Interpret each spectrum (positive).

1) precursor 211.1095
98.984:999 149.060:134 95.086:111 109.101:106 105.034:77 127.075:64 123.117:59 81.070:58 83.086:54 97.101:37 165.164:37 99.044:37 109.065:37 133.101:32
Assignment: Main product ions: 109.101 C8H13+, 98.984 H4O4P+, 95.086 C7H11+, 83.086 C6H11+, 81.070 C6H9+. C8H20O4P+; most likely C8H19O4P as [M+H]+. No structure assigned. Estimated probability 0.80. Observed at 617 s.

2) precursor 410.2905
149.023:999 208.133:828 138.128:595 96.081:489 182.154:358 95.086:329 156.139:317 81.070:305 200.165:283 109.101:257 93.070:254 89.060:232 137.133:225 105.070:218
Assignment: Fragments: 208.133 C12H18NO2+, 149.023 C8H5O3+, 138.128 C9H16N+. Ion formula probably C23H40NO5+. Estimated probability 0.88. Observed at 635 s.

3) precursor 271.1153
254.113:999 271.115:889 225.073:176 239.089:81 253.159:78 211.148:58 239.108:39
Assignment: Losses from the precursor: C2H6O to 225.073. Tentative formulas, best first: C17H19OS+ (79% of fragment height). If C17H19OS+: main product ions: 239.089 C16H15S+, 225.073 C15H13S+, 211.148 C16H19+. Observed at 611 s.

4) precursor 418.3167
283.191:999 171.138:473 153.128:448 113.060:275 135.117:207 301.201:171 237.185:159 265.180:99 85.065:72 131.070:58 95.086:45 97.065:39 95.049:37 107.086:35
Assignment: Fragments: 171.138 C10H19O2+, 153.128 C10H17O+, 135.117 C10H15+, 113.060 C6H9O2+. Ion formula probably C22H44NO6+. Estimated probability 0.67. Observed at 629 s.

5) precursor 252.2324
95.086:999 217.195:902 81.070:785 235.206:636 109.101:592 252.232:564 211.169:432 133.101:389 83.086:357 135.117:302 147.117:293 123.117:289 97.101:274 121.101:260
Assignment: Losses from the precursor: NH3 to 235.206, H2O + NH3 to 217.195. Main product ions: 217.195 C16H25+, 95.086 C7H11+. C16H30NO+; most likely C16H29NO as [M+H]+. No structure assigned. Estimated probability 0.80. Observed at 611 s.

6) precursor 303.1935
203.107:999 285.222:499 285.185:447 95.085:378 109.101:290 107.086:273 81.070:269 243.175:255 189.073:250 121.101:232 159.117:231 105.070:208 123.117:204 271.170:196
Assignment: Composition C17H28NaO3+; not identified further. This ion alone may not settle the call. Estimated probability 0.98. Observed at 635 s.

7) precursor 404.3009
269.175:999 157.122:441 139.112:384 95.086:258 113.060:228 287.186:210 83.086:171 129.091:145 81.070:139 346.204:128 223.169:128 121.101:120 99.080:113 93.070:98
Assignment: Ion formula probably C21H42NO6+. This ion alone may not settle the call. Estimated probability 0.73. Observed at 617 s.

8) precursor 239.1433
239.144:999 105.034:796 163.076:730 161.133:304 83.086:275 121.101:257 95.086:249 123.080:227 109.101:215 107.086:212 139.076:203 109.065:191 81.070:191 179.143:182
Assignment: Main product ions: 121.101 C9H13+, 105.034 C7H5O+, 83.086 C6H11+. Ion formula probably C17H19O+. Estimated probability 0.75. Observed at 597 s.

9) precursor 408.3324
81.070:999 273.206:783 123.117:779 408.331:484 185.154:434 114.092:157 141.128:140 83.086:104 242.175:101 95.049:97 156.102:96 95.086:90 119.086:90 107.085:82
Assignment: Ion formula probably C21H46NO6+. This ion alone may not settle the call. Estimated probability 0.60. Observed at 597 s.

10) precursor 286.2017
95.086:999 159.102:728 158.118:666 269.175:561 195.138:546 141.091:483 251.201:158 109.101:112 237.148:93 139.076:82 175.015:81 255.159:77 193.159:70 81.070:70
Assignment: Losses from the precursor: NH3 to 269.175, C3H9NO2 to 195.138. Composition C15H28NO4+; not identified further. This scan alone may not settle the call. Estimated probability 0.98. Observed at 595 s.

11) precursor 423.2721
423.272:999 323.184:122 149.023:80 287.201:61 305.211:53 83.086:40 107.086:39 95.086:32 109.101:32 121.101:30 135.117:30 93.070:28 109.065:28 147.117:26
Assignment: Small ions: 121.101 C9H13+, 109.101 C8H13+, 107.086 C8H11+, 95.086 C7H11+, 83.086 C6H11+. Observed at 637 s.

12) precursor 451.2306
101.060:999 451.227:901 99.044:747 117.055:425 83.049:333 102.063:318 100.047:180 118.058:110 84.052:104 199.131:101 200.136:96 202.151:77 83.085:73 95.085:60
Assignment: Small ions: 117.055 C5H9O3+, 101.060 C5H9O2+, 99.044 C5H7O2+, 83.085 C6H11+, 83.049 C5H7O+. Tentative formulas, best first: C22H36NaO8+ (61% of fragment height). Observed at 621 s.

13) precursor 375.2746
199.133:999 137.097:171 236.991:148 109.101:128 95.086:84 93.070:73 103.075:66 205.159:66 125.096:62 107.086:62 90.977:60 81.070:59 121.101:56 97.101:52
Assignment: Fragments: 199.133 C11H19O3+, 137.097 C9H13O+. Ion formula probably C20H39O6+. Estimated probability 0.72. Observed at 623 s.

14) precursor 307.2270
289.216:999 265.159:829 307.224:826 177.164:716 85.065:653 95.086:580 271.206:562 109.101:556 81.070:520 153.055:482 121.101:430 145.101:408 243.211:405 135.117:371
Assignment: Losses from the precursor: H2O to 289.216, 2 H2O to 271.206, CH2O2 + H2O to 243.211. Small ions: 153.055 C8H9O3+, 109.101 C8H13+, 95.086 C7H11+, 85.065 C5H9O+, 81.070 C6H9+. Observed at 615 s.

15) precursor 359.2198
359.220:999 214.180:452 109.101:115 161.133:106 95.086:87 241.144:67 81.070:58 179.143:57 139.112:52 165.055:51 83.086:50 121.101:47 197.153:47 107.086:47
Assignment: Peaks explained: 241.144 C13H21O4+, 161.133 C12H17+, 109.101 C8H13+, 95.086 C7H11+. Ion formula probably C20H32NaO4+. Estimated probability 0.57. Observed at 599 s.

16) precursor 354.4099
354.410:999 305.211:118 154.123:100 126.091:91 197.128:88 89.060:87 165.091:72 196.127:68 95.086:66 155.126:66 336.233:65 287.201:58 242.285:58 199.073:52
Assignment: Small ions: 154.123 C9H16NO+, 126.091 C7H12NO+, 95.086 C7H11+, 89.060 C4H9O2+. Observed at 625 s.

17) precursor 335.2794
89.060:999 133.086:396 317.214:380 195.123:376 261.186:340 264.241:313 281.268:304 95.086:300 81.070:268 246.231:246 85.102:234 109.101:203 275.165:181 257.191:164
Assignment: C18H39O5+; most likely C18H38O5 as [M+H]+. No structure assigned. This scan alone may not settle the call. Estimated probability 0.88. Observed at 628 s.
Structure candidates for C18H38O5 [M+H]+, most likely first: 2-[2-[2-(2-decoxyethoxy)ethoxy]ethoxy]ethanol, CCCCCCCCCCOCCOCCOCCOCCO: 0.20; other: 0.80

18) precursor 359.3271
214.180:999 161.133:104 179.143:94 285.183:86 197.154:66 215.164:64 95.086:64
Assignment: Ion formula probably C20H43N2O3+. The call may need more than this one scan. Estimated probability 0.65. Observed at 601 s.

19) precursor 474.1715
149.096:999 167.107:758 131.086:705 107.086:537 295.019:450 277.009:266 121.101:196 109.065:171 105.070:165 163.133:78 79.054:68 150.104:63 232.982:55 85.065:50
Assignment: Small ions: 149.096 C10H13O+, 131.086 C10H11+, 121.101 C9H13+, 109.065 C7H9O+, 107.086 C8H11+. Observed at 631 s.

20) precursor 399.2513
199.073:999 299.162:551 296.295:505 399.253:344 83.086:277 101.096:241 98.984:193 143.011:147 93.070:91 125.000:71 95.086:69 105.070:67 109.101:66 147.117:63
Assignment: Main product ions: 299.162 C12H28O6P+, 199.073 C6H16O5P+. Likely Tri(butoxyethyl)phosphate, CCCCOCCOP(=O)(OCCOCCCC)OCCOCCCC (C18H39O7P, [M+H]+). Estimated probability 0.90. Observed at 636 s.
Structure candidates for C18H39O7P [M+H]+, most likely first: Tri(butoxyethyl)phosphate, CCCCOCCOP(=O)(OCCOCCCC)OCCOCCCC: 0.90; other: 0.10

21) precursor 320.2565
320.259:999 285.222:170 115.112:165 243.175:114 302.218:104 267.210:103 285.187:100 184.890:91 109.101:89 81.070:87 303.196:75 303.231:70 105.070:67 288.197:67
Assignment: Losses from the precursor: NH3 to 303.231. Small ions: 115.112 C7H15O+, 109.101 C8H13+, 105.070 C8H9+, 81.070 C6H9+. Observed at 634 s.

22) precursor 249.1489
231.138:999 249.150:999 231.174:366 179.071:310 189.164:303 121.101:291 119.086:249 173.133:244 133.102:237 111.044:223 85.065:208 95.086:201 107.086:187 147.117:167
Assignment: Losses from the precursor: H2O to 231.138. Fragments: 231.138 C15H19O2+, 179.071 C10H11O3+, 173.133 C13H17+, 133.102 C10H13+, 121.101 C9H13+, 119.086 C9H11+. C15H21O3+; most likely C15H20O3 as [M+H]+. No structure assigned. Estimated probability 0.77. Observed at 591 s.

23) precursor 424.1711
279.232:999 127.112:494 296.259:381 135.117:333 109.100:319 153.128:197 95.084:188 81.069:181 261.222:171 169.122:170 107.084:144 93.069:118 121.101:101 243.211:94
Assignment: Small ions: 169.122 C10H17O2+, 153.128 C10H17O+, 135.117 C10H15+, 127.112 C8H15O+, 121.101 C9H13+. Observed at 603 s.

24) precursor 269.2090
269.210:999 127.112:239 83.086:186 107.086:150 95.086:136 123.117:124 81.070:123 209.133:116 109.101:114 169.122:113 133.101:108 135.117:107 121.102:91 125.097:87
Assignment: C14H30NaO3+; most likely C14H30O3 as [M+Na]+. No structure assigned. This ion alone may not settle the call. Estimated probability 0.82. Observed at 628 s.

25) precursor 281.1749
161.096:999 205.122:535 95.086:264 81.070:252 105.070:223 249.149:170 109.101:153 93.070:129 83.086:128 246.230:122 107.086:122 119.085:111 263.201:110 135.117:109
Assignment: Losses from the precursor: CH4O to 249.149, C6H10O4 to 135.117. Peaks explained: 205.122 C13H17O2+, 161.096 C11H13O+, 95.086 C7H11+, 81.070 C6H9+. C16H25O4+; most likely C16H24O4 as [M+H]+. No structure assigned. Estimated probability 0.89. Observed at 610 s.

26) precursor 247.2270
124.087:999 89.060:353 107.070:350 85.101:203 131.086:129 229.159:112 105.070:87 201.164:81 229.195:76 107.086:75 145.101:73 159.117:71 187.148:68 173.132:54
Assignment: Fragments: 107.086 C8H11+, 107.070 C4H11O3+, 85.101 C6H13+. C14H31O3+; most likely C14H30O3 as [M+H]+. No structure assigned. Observed at 628 s.

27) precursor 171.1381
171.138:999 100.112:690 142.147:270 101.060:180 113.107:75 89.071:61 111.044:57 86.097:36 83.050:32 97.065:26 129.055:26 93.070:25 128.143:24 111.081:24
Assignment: Assigned ions: 101.060 C5H9O2+, 83.050 C5H7O+. Composition C10H19O2+; not identified further. May be an in-source fragment. Observed at 603 s.

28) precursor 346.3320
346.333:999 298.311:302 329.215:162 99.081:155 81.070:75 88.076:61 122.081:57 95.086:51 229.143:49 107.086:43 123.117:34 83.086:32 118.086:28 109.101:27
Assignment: Assigned ions: 298.311 C19H40NO+, 99.081 C6H11O+, 88.076 C4H10NO+, 81.070 C6H9+. Ion formula probably C20H44NO3+. Estimated probability 0.88. Observed at 598 s.

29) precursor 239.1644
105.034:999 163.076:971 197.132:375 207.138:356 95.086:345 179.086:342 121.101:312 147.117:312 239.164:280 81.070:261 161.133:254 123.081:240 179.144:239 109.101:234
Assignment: Losses from the precursor: CH4O to 207.138, C2H4O2 to 179.144. Main product ions: 207.138 C13H19O2+, 121.101 C9H13+, 105.034 C7H5O+, 95.086 C7H11+. C14H23O3+; most likely C14H22O3 as [M+H]+. No structure assigned. Estimated probability 0.83. Observed at 600 s.

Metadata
Source given for the study: environmental samples
Instrument: Q Exactive
Sample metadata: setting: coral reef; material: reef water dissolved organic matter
Data set: Moorea2021 Diel PearlJam Recharge
Repository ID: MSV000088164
